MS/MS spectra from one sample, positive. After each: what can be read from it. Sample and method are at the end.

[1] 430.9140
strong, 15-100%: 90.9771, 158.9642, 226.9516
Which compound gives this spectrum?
Reads as salt cluster ion (C6H6O12Na7+). It comes off at 811 s.

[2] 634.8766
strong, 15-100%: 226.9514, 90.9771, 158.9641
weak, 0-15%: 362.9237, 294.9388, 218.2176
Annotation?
Likely inorganic or metal-containing ion. It comes off at 811 s.

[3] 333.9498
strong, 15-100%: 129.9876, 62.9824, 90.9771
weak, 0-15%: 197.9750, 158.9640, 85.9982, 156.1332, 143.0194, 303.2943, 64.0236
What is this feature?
Likely inorganic or metal-containing ion. It comes off at 814 s.

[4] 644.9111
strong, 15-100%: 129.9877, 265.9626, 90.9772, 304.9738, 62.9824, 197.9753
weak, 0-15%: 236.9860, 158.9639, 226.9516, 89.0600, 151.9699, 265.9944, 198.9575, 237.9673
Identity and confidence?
Likely inorganic or metal-containing ion. It comes off at 818 s.

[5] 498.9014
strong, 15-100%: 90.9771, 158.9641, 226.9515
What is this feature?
Reads as salt cluster ion (C7H3O10F6Na6+). It comes off at 820 s.

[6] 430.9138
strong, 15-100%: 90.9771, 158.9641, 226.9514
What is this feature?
Reads as salt cluster ion (C6H6O12Na7+). It comes off at 824 s.

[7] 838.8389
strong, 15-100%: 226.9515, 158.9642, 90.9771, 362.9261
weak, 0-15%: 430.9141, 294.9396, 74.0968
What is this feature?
Reads as salt cluster ion (C12H8O20F6Na11+). A better scan would help confirm this. It comes off at 825 s.

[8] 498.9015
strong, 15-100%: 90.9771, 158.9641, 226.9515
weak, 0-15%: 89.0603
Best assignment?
Reads as salt cluster ion (C7H3O10F6Na6+). It comes off at 827 s.

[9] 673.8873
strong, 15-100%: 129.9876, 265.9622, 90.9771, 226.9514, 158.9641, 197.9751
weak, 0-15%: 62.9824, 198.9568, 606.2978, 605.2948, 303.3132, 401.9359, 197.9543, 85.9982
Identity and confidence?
Likely inorganic or metal-containing ion. It comes off at 827 s.

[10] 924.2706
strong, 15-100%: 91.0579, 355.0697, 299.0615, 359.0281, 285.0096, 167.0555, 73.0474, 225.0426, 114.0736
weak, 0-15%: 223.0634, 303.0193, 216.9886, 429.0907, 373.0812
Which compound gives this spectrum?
Likely siloxane background ion. It comes off at 828 s.

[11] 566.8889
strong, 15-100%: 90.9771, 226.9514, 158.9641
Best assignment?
Likely inorganic or metal-containing ion. It comes off at 829 s.

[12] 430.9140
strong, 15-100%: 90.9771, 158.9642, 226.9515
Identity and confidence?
Reads as salt cluster ion (C6H6O12Na7+). It comes off at 833 s.

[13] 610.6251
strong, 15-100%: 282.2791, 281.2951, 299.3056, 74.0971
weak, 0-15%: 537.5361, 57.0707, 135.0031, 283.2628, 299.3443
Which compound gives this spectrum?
Low-mass fragments fit 74.0971 C4H12N+. Ranked ion formulas (unconfirmed): C38H80N3O2+ (88% of fragment height). Top candidate: [M+H]+ of C38H79N3O2. It comes off at 833 s.

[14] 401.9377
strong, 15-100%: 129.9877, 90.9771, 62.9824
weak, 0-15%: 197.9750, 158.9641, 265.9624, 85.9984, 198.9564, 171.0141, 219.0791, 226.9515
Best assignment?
Likely inorganic or metal-containing ion. It comes off at 836 s.

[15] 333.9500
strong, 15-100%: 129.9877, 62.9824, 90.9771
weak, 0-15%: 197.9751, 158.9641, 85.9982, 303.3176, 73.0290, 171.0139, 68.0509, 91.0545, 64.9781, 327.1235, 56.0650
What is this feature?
Likely inorganic or metal-containing ion. It comes off at 836 s.

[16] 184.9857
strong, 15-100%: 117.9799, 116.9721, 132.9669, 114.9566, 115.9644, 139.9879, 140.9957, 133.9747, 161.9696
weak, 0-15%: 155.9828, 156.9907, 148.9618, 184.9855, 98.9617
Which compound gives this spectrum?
Likely inorganic or metal-containing ion. It comes off at 837 s.

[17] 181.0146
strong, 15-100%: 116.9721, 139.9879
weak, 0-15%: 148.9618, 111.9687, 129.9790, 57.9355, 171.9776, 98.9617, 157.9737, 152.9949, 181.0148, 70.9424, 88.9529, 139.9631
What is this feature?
Likely inorganic or metal-containing ion. It comes off at 838 s.

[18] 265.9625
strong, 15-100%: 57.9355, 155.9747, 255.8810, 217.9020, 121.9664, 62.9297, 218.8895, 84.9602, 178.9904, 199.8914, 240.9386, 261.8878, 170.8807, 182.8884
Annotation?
Likely inorganic or metal-containing ion. It comes off at 838 s.

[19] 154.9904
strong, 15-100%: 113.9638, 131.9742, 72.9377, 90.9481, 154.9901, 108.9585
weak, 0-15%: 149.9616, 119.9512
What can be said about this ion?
Likely inorganic or metal-containing ion. It comes off at 839 s.

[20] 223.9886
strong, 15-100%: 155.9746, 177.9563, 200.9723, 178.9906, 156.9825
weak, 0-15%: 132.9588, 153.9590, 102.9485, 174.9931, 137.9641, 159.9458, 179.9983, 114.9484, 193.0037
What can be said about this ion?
Likely inorganic or metal-containing ion. It comes off at 839 s.

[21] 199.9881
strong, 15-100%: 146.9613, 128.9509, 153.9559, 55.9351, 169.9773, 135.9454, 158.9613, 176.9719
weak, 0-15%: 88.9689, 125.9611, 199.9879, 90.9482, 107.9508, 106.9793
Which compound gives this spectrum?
Likely inorganic or metal-containing ion. It comes off at 839 s.

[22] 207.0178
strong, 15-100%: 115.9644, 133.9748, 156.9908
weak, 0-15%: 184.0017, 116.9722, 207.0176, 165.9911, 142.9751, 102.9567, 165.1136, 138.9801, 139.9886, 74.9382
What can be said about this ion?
Likely inorganic or metal-containing ion. A better scan would help confirm this. It comes off at 839 s.

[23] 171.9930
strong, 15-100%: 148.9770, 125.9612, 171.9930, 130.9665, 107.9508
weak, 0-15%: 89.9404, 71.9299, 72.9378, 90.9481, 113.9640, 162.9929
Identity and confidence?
Likely inorganic or metal-containing ion. It comes off at 840 s.

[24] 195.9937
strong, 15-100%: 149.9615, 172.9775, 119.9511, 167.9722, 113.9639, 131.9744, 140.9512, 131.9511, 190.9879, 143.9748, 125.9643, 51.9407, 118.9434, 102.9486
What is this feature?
Likely inorganic or metal-containing ion. It comes off at 840 s.

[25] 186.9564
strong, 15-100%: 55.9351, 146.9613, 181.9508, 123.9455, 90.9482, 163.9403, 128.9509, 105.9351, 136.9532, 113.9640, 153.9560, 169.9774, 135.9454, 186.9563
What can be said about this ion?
Likely inorganic or metal-containing ion. It comes off at 840 s.

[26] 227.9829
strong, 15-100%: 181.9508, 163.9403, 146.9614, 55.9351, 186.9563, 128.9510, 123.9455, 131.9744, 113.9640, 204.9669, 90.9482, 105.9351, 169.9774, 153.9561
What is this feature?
Likely inorganic or metal-containing ion. It comes off at 841 s.

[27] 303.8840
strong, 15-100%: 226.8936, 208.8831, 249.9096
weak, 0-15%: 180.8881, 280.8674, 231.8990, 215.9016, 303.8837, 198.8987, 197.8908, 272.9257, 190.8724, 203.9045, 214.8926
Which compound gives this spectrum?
Likely inorganic or metal-containing ion. It comes off at 841 s.

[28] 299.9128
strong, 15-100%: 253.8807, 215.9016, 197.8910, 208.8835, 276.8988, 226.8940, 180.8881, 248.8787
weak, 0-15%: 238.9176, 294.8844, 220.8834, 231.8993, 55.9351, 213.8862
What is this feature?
Likely inorganic or metal-containing ion. It comes off at 842 s.

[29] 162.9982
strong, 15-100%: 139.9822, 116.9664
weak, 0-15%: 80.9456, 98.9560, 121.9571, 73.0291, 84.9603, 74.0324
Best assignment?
Likely inorganic or metal-containing ion. It comes off at 842 s.

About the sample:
MS platform: Q Exactive HF
Preparation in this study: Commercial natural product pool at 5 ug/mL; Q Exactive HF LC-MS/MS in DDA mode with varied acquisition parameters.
Run details: dose: 5 ug/mL; method: DDA, AGC target 5E6; material: commercial natural products pool
Data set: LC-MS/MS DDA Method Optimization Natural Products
Keywords: Natural compounds, Parameters, DDA
